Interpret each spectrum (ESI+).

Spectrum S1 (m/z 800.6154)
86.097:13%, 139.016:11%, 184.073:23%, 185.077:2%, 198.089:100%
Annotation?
Main product ions: 198.089 C6H17NO4P+, 184.073 C5H15NO4P+, 139.016 C3H8O4P+, 86.097 C5H12N+. Tentatively CCCCCCCCC=CCCCCCCCC(=O)OCC(COP(=O)(OC)OCC[N+](C)(C)C)OC(=O)CCCCCCCC=CCCCCCCCC or a related isomer (C45H87NO8P, [M]+). Likely class: Glycerophospholipids. tR 18.6 min.
Ranked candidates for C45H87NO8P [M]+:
  CCCCCCCCC=CCCCCCCCC(=O)OCC(COP(=O)(OC)OCC[N+](C)(C)C)OC(=O)CCCCCCCC=CCCCCCCCC (0.59)
  something else (0.41)

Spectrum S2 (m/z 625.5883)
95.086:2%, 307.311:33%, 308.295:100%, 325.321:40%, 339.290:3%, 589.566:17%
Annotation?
Composition C38H77N2O4+; not identified further. tR 18.7 min.

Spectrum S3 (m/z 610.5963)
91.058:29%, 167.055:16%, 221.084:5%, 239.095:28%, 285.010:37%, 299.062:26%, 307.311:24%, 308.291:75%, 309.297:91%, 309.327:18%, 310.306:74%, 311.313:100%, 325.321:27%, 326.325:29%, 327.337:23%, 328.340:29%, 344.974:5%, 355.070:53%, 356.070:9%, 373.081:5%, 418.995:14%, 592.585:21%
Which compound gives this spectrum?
Composition C38H77N2O3+; not identified further. What was isolated is the M+1 isotope of that ion. tR 18.9 min.

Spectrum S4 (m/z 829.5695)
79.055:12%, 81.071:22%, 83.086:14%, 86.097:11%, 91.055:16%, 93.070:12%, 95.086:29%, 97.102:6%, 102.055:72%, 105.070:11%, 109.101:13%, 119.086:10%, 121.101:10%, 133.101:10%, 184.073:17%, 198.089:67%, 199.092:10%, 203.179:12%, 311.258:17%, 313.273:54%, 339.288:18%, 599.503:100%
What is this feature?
Assigned ions: 599.503 C34H67N2O6+, 102.055 C4H8NO2+. Tentatively the lipid PS 38:4 (C44H78NO10P, [M+NH4]+). tR 18.9 min.

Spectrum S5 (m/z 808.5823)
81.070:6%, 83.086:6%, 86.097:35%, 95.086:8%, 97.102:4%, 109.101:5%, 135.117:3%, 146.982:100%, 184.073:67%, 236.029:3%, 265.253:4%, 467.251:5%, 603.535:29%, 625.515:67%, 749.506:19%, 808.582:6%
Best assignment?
Fragments: 146.982 C2H5NaO4P+, 95.086 C7H11+, 86.097 C5H12N+. Likely formula C44H84NO8P ([M+Na]+, ion C44H84NNaO8P+). tR 18.5 min.

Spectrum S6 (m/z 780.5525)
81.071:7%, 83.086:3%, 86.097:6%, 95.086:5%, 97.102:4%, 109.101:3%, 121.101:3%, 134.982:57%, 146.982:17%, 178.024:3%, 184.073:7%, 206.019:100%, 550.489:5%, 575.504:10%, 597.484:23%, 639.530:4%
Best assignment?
Fragment formulas: 206.019 C4H10NNaO5P+, 134.982 CH5NaO4P+. Likely formula C42H80NO8P ([M+Na]+, ion C42H80NNaO8P+). tR 18.7 min.

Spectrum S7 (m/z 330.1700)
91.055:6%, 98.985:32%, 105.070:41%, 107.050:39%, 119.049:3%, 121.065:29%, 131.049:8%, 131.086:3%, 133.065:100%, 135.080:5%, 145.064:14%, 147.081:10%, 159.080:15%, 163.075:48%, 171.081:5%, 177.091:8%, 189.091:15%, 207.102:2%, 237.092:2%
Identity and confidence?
Main product ions: 163.075 C10H11O2+, 133.065 C9H9O+. Tentatively c1cc(OCC2CO2)ccc1Cc1ccc(OCC2CO2)cc1 or a related isomer (C19H20O4, [M+NH4]+). Likely class: Benzene and substituted derivatives. tR 18.7 min.
Ranked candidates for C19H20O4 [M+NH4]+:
  c1cc(OCC2CO2)ccc1Cc1ccc(OCC2CO2)cc1 (0.15)
  c1ccc(OCC2CO2)c(Cc2ccccc2OCC2CO2)c1 (0.12)
  c1ccc(OCC2CO2)c(Cc2ccc(OCC3CO3)cc2)c1 (0.07)
  something else (0.66)

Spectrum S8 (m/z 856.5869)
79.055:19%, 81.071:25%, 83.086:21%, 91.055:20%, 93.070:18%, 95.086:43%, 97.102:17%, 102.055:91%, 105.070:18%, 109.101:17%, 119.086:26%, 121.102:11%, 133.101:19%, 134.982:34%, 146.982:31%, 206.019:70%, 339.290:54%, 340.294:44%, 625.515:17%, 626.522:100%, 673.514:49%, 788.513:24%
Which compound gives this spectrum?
Tentatively the lipid PS 40:5 (C46H80NO10P, [M+NH4]+). What was isolated is the M+1 isotope of that ion. tR 18.8 min.

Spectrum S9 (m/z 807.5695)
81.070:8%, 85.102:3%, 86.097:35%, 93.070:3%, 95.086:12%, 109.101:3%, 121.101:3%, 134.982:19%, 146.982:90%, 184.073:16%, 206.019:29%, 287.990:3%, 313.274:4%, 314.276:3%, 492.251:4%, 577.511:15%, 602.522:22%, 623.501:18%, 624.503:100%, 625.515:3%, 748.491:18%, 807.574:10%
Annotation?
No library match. No formula scored well. By mass alone: 95.086 C7H11+, 86.097 C5H12N+, 81.070 C6H9+. tR 18.8 min.

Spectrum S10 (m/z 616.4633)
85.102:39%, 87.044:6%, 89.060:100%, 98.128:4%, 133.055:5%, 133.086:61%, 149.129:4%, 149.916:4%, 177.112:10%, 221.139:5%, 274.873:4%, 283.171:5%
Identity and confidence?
Fragments: 133.086 C6H13O3+, 89.060 C4H9O2+. Tentatively CCCCCCCCCCOCCOCCOCCOCCOCCOCCOCCOCCOCCOCCO or a related isomer (C30H62O11, [M+NH4]+). tR 18.6 min.
Ranked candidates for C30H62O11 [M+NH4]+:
  CCCCCCCCCCOCCOCCOCCOCCOCCOCCOCCOCCOCCOCCO (0.36)
  something else (0.64)

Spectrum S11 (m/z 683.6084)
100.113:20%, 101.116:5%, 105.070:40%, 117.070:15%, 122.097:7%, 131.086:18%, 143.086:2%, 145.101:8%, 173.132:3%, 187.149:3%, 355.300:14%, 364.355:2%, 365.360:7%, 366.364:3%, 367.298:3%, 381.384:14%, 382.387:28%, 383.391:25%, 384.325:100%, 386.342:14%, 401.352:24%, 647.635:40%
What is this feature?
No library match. No formula scored well. Losses from the precursor: HCl to 647.635. By mass alone: 131.086 C10H11+, 122.097 C8H12N+, 117.070 C9H9+, 105.070 C8H9+, 100.113 C6H14N+. tR 18.8 min.

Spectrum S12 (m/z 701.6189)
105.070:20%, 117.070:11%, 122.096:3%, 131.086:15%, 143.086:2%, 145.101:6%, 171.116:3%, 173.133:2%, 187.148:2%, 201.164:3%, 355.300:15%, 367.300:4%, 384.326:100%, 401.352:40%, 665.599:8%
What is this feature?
Fragment formulas: 665.599 C44H77N2O2+, 131.086 C10H11+, 117.070 C9H9+, 105.070 C8H9+. Best ion formula, uncertain: C44H81N2O4+. tR 18.7 min.
Ranked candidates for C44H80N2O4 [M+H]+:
  CCCCCCC(O)CCCCCCCCCCC(=O)NCc1cccc(CNC(=O)CCCCCCCCCCC(O)CCCCCC)c1 (0.42)
  something else (0.58)

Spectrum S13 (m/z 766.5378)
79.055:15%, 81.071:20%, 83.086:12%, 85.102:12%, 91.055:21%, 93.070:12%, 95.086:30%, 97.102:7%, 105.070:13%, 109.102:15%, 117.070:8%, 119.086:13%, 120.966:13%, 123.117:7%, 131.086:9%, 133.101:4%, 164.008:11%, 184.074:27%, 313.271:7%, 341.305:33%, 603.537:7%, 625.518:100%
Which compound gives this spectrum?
Fragments: 184.074 C5H15NO4P+, 95.086 C7H11+, 91.055 C7H7+, 81.071 C6H9+. Composition C43H77NO8P+; not identified further. tR 18.8 min.

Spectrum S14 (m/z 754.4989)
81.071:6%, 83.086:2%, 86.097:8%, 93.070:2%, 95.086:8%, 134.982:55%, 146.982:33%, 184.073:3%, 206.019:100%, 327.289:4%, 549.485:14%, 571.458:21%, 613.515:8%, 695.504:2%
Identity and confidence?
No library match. No formula scored well. By mass alone: 95.086 C7H11+, 86.097 C5H12N+, 81.071 C6H9+. tR 18.7 min.

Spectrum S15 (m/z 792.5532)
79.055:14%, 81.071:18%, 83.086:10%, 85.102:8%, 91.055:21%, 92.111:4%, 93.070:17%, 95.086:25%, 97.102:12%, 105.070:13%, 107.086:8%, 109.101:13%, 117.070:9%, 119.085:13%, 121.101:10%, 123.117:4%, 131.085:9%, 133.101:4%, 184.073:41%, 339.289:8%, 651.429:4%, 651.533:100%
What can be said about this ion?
Fragment formulas: 184.073 C5H15NO4P+, 95.086 C7H11+. Composition C45H79NO8P+; not identified further. tR 18.8 min.

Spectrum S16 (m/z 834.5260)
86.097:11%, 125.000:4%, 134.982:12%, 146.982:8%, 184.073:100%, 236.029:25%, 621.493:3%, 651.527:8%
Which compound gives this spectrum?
Best ion formula, uncertain: C44H78NNaO10P+. Another ion of the same compound would help confirm this. tR 18.7 min.

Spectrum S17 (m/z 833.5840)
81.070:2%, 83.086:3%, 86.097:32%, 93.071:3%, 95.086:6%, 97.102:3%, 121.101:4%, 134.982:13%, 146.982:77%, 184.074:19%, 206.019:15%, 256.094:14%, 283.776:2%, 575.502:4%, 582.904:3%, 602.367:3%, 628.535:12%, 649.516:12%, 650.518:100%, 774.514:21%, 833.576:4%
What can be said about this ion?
Tentatively the lipid PC 38:4 (C46H84NO8P, [M+Na]+). What was isolated is the M+1 isotope of that ion. tR 18.8 min.

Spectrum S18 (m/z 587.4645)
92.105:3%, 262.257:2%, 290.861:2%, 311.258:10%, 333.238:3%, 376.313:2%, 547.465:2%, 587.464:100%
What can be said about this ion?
Best ion formula, uncertain: C35H64NaO5+. tR 18.9 min.

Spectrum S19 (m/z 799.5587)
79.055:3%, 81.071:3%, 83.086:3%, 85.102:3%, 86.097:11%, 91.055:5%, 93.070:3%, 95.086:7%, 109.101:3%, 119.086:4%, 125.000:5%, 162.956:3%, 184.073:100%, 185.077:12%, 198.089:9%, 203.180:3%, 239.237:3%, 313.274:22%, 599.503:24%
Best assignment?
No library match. No formula scored well. By mass alone: 95.086 C7H11+, 86.097 C5H12N+. tR 18.8 min.

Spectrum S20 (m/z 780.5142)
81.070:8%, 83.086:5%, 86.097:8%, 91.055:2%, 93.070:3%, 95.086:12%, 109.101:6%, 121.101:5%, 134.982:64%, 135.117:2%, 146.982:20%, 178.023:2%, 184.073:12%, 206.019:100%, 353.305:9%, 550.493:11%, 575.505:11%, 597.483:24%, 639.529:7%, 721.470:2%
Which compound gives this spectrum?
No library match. No formula scored well. By mass alone: 109.101 C8H13+, 95.086 C7H11+, 86.097 C5H12N+, 81.070 C6H9+. tR 18.8 min.

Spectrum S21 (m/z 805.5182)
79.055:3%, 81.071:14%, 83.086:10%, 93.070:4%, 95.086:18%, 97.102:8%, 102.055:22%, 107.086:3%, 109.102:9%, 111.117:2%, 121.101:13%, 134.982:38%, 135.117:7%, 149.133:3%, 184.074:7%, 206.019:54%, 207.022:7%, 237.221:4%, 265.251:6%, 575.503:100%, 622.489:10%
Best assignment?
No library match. No formula scored well. By mass alone: 121.101 C9H13+, 109.102 C8H13+, 102.055 C4H8NO2+, 95.086 C7H11+, 83.086 C6H11+. tR 18.9 min.

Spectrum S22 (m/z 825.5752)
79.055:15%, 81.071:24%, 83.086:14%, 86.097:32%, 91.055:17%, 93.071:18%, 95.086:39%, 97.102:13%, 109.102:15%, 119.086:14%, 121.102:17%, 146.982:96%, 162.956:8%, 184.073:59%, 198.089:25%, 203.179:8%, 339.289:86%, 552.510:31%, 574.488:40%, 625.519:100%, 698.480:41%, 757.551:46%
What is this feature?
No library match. No formula scored well. By mass alone: 121.102 C9H13+, 95.086 C7H11+, 93.071 C7H9+, 86.097 C5H12N+, 81.071 C6H9+. tR 18.9 min.

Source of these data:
Source: Homo sapiens
Acquired on: Exactive (Thermo Scientific)
Material: hepatoma cells
Extract: chloroform/methanol
Strain: HepG2
Treatment: untreated control
Title: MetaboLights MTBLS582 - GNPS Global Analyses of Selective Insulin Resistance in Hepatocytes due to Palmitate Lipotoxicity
